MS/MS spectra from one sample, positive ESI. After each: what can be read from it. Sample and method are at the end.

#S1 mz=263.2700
strong (>30%): 132.139 [C7H18NO+]
medium (5-30%): 104.992 245.154 245.227
weak (<5%): 109.101 121.101 123.081 123.117 135.117 137.096 203.107 217.123 217.160 245.118 245.190
ID: Ion formula probably C14H35N2O2+. Confidence 0.74. RT 9.9 min.

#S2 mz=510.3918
strong (>30%): 104.107 [C5H14NO+] 510.393 [precursor]
medium (5-30%): 184.074 [C5H15NO4P+]
weak (<5%): 125.000 [C2H6O4P+]
ID: Probably LPC O-18:0, C26H56NO6P, as [M+H]+. Confidence 0.76. RT 10.0 min.

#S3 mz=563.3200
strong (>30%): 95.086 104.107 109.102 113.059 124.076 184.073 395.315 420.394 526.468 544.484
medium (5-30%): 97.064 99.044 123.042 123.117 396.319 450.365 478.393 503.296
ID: By mass alone: 124.076 C7H10NO+, 123.117 C9H15+, 109.102 C8H13+, 104.107 C5H14NO+, 95.086 C7H11+. RT 10.0 min.

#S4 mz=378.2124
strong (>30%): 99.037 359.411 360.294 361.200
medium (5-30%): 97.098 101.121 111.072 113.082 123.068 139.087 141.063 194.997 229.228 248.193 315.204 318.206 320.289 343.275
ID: By mass alone: 139.087 C7H11N2O+, 113.082 C4H9N4+. RT 10.1 min.

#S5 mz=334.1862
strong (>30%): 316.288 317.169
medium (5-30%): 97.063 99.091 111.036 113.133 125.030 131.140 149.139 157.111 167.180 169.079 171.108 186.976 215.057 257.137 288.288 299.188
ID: Ion formula C15H28NO7+; adduct and structure open. This scan alone may not settle the call. Some main peaks are unassigned, so the spectrum may be mixed. RT 10.1 min.

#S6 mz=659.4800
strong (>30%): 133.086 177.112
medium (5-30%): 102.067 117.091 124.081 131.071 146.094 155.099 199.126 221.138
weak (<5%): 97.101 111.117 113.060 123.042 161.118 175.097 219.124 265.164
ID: By mass alone: 133.086 C6H13O3+, 131.071 C6H11O3+, 117.091 C6H13O2+. RT 10.3 min.

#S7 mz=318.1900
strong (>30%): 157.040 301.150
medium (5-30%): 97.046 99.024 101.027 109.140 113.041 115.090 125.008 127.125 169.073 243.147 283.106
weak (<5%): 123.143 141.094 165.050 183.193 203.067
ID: Ion formula C15H28NO6+; adduct and structure open. This scan alone may not settle the call. RT 10.3 min.

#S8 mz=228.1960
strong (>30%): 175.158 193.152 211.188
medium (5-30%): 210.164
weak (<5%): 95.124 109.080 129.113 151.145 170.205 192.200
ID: Ion formula C13H26NO2+; adduct and structure open. This scan alone may not settle the call. Some main peaks are unassigned, so the spectrum may be mixed. RT 10.4 min.

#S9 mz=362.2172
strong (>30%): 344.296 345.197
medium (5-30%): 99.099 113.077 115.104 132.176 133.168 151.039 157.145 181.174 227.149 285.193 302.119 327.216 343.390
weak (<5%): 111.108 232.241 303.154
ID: Ion formula C17H32NO7+; adduct and structure open. This scan alone may not settle the call. Some main peaks are unassigned, so the spectrum may be mixed. RT 10.5 min.

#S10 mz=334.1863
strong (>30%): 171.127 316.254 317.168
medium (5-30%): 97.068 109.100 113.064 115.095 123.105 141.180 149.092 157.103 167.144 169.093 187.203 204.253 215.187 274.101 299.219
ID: By mass alone: 167.144 C11H19O+, 149.092 C5H13N2O3+. RT 10.5 min.

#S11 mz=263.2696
strong (>30%): 132.139 [C7H18NO+]
medium (5-30%): 104.992 245.154 245.227
weak (<5%): 95.086 109.101 121.101 123.081 137.096 146.155 203.107 217.122 217.159 227.143 245.117 245.189
ID: Ion formula probably C14H35N2O2+. Confidence 0.74. RT 10.6 min.

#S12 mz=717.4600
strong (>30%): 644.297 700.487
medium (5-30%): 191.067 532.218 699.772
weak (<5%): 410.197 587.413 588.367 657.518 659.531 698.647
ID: Ion formula probably C42H61N4O6+. This scan alone may not settle the call. Some main peaks are unassigned, so the spectrum may be mixed. RT 10.9 min.

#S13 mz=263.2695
strong (>30%): 132.139 [C7H18NO+]
medium (5-30%): 104.992 245.154
weak (<5%): 109.101 123.080 137.096 146.155 175.112 203.107 217.123 217.159 245.117 245.191 245.227
ID: Ion formula probably C14H35N2O2+. Confidence 0.74. RT 11.0 min.

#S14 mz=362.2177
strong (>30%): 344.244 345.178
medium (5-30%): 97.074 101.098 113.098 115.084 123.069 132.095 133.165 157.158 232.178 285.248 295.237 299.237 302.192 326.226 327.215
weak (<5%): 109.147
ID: Ion formula probably C17H32NO7+. This scan alone may not settle the call. RT 11.2 min.

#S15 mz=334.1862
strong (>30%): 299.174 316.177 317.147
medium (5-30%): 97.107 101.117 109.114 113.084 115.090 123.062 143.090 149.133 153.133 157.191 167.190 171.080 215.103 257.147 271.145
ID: Tentative formulas, best first: C15H28NO7+ (36% of fragment height). If right, neutral C15H27NO7, [M+H]+. Under C15H28NO7+: assigned ions: 316.177 C15H26NO6+, 149.133 C11H17+. RT 11.3 min.

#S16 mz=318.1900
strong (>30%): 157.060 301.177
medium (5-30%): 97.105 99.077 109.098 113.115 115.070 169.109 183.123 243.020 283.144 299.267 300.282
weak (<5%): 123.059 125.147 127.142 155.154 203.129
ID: Ion formula C15H28NO6+; adduct and structure open. This scan alone may not settle the call. Some main peaks are unassigned, so the spectrum may be mixed. RT 11.3 min.

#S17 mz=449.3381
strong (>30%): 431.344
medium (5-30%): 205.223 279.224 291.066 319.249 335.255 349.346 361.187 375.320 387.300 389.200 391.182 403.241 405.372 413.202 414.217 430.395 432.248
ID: Ion formula probably C26H45N2O4+. This scan alone may not settle the call. Some main peaks are unassigned, so the spectrum may be mixed. RT 11.4 min.

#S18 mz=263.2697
strong (>30%): 132.139 [C7H18NO+]
medium (5-30%): 104.992
weak (<5%): 123.081 146.154 203.107 217.159 245.118 245.154 245.191
ID: Ion formula probably C14H35N2O2+. Confidence 0.74. RT 11.6 min.

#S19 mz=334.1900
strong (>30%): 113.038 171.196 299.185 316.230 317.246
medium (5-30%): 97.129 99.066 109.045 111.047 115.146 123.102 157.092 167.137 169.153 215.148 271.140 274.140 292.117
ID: By mass alone: 113.038 C9H5+, 99.066 C3H7N4+. RT 11.7 min.

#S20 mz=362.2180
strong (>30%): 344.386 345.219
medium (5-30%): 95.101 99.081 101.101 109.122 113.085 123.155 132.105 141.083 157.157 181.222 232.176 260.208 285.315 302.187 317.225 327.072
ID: Ion formula C17H32NO7+; adduct and structure open. This scan alone may not settle the call. Some main peaks are unassigned, so the spectrum may be mixed. RT 11.7 min.

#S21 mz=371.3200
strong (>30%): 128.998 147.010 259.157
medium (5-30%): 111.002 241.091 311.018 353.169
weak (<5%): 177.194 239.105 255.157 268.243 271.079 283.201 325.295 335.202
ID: Likely siloxane background ion. This scan alone may not settle the call. Confidence 0.93. RT 11.8 min.

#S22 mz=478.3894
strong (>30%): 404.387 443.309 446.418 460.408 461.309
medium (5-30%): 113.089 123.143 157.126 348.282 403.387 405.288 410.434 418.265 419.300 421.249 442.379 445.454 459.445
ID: Ion formula probably C29H52NO4+. This scan alone may not settle the call. Some main peaks are unassigned, so the spectrum may be mixed. RT 11.8 min.

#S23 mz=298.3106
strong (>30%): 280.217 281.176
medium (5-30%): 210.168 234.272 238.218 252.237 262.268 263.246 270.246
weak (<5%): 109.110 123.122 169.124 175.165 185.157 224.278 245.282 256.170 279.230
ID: Ion formula probably C19H40NO+. RT 11.9 min.

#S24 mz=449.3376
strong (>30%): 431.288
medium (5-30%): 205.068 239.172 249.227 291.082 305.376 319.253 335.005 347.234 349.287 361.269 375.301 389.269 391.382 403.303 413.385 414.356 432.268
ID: Ion formula probably C26H45N2O4+. This scan alone may not settle the call. Some main peaks are unassigned, so the spectrum may be mixed. RT 12.0 min.

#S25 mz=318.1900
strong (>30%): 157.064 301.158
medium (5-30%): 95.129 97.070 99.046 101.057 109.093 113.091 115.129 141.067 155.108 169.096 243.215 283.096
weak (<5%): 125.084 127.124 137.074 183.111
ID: Ion formula probably C15H28NO6+. This scan alone may not settle the call. Some main peaks are unassigned, so the spectrum may be mixed. RT 12.0 min.

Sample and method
Instrument: LTQ Velos ETD
Run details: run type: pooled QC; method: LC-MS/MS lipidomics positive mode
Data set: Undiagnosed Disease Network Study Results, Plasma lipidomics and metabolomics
